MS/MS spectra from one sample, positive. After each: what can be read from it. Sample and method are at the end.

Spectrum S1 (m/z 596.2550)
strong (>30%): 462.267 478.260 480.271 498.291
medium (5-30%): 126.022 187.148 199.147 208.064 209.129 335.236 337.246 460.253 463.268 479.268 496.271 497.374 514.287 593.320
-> C26H46NO10S2+; most likely C26H45NO10S2 as [M+H]+. No structure assigned. Likely class: Steroids and steroid derivatives. Retention time: 3.9 min.
Candidates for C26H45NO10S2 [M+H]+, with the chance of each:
3-Sulfocholyltaurine, CC(CCC(=O)NCCS(=O)(=O)O)C1CCC2C3C(O)CC4CC(OS(=O)(=O)O)CCC4(C)C3CC(O)C12C: 24%
CC(CCC(=O)NCCS(=O)(=O)O)C1CCC2C3C(OS(=O)(=O)O)CC4CC(O)CCC4(C)C3CC(O)C12C: 9%
CC(CCC(=O)NCCS(=O)(=O)O)C1CCC2C3C(OS(=O)(=O)O)C(O)C4CC(O)CCC4(C)C3CCC12C: 4%
other: 63%
Peak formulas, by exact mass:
126.022 C2H8NO3S+
187.148 C14H19+
199.147 C15H19+
335.236 C24H31O+
478.260 C22H40NO10+

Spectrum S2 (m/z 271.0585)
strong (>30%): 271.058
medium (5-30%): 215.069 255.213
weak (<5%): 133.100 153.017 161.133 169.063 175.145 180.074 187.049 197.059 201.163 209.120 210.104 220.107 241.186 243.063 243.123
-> Tentative composition C15H11O5+. Retention time: 4.0 min.

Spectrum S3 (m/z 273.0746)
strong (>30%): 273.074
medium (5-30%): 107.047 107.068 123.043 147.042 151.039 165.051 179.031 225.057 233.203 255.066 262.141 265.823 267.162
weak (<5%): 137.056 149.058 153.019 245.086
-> C15H13O5+; most likely C15H12O5 as [M+H]+. No structure assigned. Retention time: 3.8 min.

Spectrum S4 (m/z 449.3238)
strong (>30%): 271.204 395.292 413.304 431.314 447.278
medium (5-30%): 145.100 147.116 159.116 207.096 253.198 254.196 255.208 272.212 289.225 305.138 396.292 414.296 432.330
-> The ion is C27H45O5+. Retention time: 3.9 min.

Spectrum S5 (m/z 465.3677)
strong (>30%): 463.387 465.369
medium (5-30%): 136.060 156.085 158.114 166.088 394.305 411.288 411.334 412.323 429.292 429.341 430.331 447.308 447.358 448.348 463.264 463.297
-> Tentative composition C27H49N2O4+. Retention time: 4.1 min.

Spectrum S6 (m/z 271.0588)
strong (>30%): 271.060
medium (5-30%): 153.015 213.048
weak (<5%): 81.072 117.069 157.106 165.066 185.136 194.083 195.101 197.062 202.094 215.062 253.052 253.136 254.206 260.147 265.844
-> Tentative composition C15H11O5+. Retention time: 4.1 min.

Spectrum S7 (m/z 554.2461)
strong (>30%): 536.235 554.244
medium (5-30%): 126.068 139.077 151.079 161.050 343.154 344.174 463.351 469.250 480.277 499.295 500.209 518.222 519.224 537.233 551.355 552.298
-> Losses from the precursor: H2O to 536.235, 2 H2O to 518.222. Formula candidates: C27H35F3N3O6+ (score 0.11, explains 61%). Retention time: 3.7 min.

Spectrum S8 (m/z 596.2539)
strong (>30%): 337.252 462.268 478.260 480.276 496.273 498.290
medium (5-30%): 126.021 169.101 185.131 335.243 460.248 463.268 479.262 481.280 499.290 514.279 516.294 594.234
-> C26H46NO10S2+; most likely C26H45NO10S2 as [M+H]+. No structure assigned. Likely class: Steroids and steroid derivatives. Retention time: 4.0 min.
Peak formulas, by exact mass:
126.021 C2H8NO3S+
169.101 C13H13+
185.131 C14H17+
337.252 C24H33O+
460.248 C23H40O7S+•
463.268 C23H43O7S+
480.276 C22H42NO10+
499.290 C26H43O9+ (H3NOS2 lost)
514.279 C26H44NO7S+ (H2O3S lost)
516.294 C26H46NO7S+ (SO3 lost)

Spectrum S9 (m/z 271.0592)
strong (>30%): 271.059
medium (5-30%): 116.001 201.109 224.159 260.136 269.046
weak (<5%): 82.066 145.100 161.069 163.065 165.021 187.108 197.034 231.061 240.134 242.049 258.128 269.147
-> The ion is C15H11O5+. A better scan would help confirm this. Retention time: 4.1 min.

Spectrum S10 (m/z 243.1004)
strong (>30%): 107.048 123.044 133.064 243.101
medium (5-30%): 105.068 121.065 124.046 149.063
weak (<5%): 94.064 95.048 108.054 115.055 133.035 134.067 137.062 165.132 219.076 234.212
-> C15H15O3+; most likely C15H14O3 as [M+H]+. No structure assigned. A better scan would help confirm this. Retention time: 4.0 min.
Candidates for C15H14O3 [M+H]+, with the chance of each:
Equol, Oc1ccc(C2COc3cc(O)ccc3C2)cc1: 31%
3-(3-hydroxyphenyl)-3,4-dihydro-2H-1-benzopyran-7-ol, Oc1cccc(C2COc3cc(O)ccc3C2)c1: 3%
other: 66%
Peak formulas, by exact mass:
107.048 C7H7O+
121.065 C8H9O+
123.044 C7H7O2+
133.064 C9H9O+
243.101 precursor

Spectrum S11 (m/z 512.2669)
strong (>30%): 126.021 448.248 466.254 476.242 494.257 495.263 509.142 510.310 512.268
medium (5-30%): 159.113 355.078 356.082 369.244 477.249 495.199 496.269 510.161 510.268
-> Tentative composition C26H42NO7S+. Retention time: 3.9 min.

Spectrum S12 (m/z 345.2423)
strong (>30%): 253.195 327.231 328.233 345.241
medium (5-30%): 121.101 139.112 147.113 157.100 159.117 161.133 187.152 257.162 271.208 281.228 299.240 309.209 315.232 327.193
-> The ion is C22H33O3+. A better scan would help confirm this. Retention time: 4.1 min.
Candidates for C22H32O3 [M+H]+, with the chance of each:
Medrysone, CC(=O)C1CCC2C3CC(C)C4=CC(=O)CCC4(C)C3C(O)CC12C: 23%
CCC1CC2C3CCC4=CC(=O)CCC4C3CCC2(C)C1C(=O)CO: 5%
CC(C(=O)O)C1CCC2C3CC(=O)C45CC4CCC5(C)C3CCC12C: 4%
other: 68%
Peak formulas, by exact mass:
121.101 C9H13+
139.112 C9H15O+
157.100 C12H13+
159.117 C12H15+
253.195 C19H25+ (C3H8O3 lost)
315.232 C21H31O2+ (CH2O lost)
327.231 C22H31O2+ (H2O lost)
345.241 precursor

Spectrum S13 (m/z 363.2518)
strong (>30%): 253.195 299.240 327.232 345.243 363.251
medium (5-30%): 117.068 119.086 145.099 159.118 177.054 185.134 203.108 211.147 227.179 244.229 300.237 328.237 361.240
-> The ion is C22H35O4+. Retention time: 4.1 min.

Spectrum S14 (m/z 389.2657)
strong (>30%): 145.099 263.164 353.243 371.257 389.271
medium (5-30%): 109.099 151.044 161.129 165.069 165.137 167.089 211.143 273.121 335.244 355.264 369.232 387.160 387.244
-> Losses from the precursor: 2 H2O to 353.243. Retention time: 4.0 min.

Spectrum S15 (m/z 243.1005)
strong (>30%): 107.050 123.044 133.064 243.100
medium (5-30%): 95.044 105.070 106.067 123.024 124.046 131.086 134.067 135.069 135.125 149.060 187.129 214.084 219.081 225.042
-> C15H15O3+; most likely C15H14O3 as [M+H]+. No structure assigned. A better scan would help confirm this. Retention time: 4.0 min.
Candidates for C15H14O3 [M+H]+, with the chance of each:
Equol, Oc1ccc(C2COc3cc(O)ccc3C2)cc1: 19%
3-(3-hydroxyphenyl)-3,4-dihydro-2H-1-benzopyran-7-ol, Oc1cccc(C2COc3cc(O)ccc3C2)c1: 4%
other: 77%
Peak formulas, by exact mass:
105.070 C8H9+
123.044 C7H7O2+
131.086 C10H11+
133.064 C9H9O+
149.060 C9H9O2+ (C6H6O lost)
243.100 precursor

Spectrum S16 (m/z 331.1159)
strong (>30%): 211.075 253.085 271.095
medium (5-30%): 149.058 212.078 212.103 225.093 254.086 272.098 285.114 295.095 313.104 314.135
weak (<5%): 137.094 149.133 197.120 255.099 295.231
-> Tentative composition C18H19O6+. Retention time: 3.7 min.
Candidates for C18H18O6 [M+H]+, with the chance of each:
O=C(O)CCc1ccc(O)c(-c2cc(CCC(=O)O)ccc2O)c1: 30%
O=C(O)CCc1ccc(Oc2cc(CCC(=O)O)ccc2O)cc1: 15%
other: 55%
Peak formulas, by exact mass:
149.058 C9H9O2+
211.075 C14H11O2+
253.085 C16H13O3+ (C2H6O3 lost)
255.099 C16H15O3+ (C2H4O3 lost)
271.095 C16H15O4+ (C2H4O2 lost)
295.095 C18H15O4+ (2 H2O lost)
313.104 C18H17O5+ (H2O lost)

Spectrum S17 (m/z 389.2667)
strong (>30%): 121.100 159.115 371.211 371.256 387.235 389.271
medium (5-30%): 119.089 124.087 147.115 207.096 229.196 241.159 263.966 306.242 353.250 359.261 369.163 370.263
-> Losses from the precursor: H2O to 371.256. Low-mass fragments fit 121.100 C9H13+. Retention time: 3.9 min.

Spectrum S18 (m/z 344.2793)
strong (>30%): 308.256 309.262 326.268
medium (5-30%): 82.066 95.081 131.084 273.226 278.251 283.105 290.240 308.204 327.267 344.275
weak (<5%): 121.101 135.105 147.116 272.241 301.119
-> The ion is C19H38NO4+. A better scan would help confirm this. Retention time: 3.8 min.
Peak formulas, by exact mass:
82.066 C5H8N+
121.101 C9H13+
131.084 C10H11+
147.116 C11H15+
308.256 C19H34NO2+ (2 H2O lost)
326.268 C19H36NO3+ (H2O lost)
344.275 precursor

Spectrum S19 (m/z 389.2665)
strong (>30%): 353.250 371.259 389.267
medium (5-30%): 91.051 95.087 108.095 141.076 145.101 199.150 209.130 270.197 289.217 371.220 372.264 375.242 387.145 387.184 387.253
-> Tentative composition C24H37O4+. Retention time: 3.9 min.

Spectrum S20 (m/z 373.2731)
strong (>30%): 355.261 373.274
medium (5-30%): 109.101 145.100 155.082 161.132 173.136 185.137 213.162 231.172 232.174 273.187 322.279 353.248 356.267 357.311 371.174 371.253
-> The ion is C24H37O3+. Retention time: 4.1 min.

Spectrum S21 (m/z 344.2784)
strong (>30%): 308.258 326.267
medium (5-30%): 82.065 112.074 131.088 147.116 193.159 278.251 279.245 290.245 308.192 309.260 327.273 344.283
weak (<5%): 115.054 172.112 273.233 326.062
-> The ion is C19H38NO4+. A better scan would help confirm this. Retention time: 3.8 min.
Peak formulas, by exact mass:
82.065 C5H8N+
112.074 C6H10NO+
115.054 C9H7+
147.116 C11H15+
172.112 C12H14N+
290.245 C19H32NO+ (3 H2O lost)
308.258 C19H34NO2+ (2 H2O lost)
326.267 C19H36NO3+ (H2O lost)

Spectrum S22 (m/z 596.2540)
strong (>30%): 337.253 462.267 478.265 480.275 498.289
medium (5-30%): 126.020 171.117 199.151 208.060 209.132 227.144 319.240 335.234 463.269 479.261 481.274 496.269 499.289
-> [M+H]+ of C26H45NO10S2; a weak lead is 3-Sulfocholyltaurine, CC(CCC(=O)NCCS(=O)(=O)O)C1CCC2C3C(O)CC4CC(OS(=O)(=O)O)CCC4(C)C3CC(O)C12C or something close to it. Likely class: Steroids and steroid derivatives. Retention time: 4.0 min.
Candidates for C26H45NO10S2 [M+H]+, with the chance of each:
3-Sulfocholyltaurine, CC(CCC(=O)NCCS(=O)(=O)O)C1CCC2C3C(O)CC4CC(OS(=O)(=O)O)CCC4(C)C3CC(O)C12C: 28%
CC(CCC(=O)NCCS(=O)(=O)O)C1CCC2C3C(OS(=O)(=O)O)CC4CC(O)CCC4(C)C3CC(O)C12C: 7%
CC(CCC(=O)NCCS(=O)(=O)O)C1CCC2C3C(OS(=O)(=O)O)C(O)C4CC(O)CCC4(C)C3CCC12C: 3%
other: 62%
Peak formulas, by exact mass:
199.151 C12H23S+
208.060 C10H10NO4+
209.132 C16H17+
227.144 C13H23OS+
319.240 C24H31+
335.234 C24H31O+
337.253 C21H37OS+
479.261 C26H39O8+
481.274 C26H41O8+
496.269 C26H42NO6S+ (H4O4S lost)
499.289 C26H43O9+ (H3NOS2 lost)

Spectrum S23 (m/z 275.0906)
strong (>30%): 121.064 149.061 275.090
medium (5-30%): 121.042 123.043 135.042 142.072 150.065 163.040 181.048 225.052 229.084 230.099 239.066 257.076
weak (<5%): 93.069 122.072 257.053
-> The ion is C15H15O5+. A better scan would help confirm this. Retention time: 3.7 min.

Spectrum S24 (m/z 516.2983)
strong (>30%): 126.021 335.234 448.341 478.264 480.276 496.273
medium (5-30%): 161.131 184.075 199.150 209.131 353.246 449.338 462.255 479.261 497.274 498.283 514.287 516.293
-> The ion is C26H46NO7S+. Retention time: 3.8 min.

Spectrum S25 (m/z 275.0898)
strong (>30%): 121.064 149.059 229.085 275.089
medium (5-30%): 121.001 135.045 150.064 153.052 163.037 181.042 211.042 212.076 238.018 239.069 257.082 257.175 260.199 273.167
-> C15H15O5+; most likely C15H14O5 as [M+H]+. No structure assigned. Retention time: 3.7 min.
Peak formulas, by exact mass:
121.064 C8H9O+
149.059 C9H9O2+
229.085 C14H13O3+ (CH2O2 lost)
239.069 C15H11O3+ (2 H2O lost)
275.089 precursor

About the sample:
Sample origin: Mus musculus
Instrument: maXis
Material: feces
Dataset: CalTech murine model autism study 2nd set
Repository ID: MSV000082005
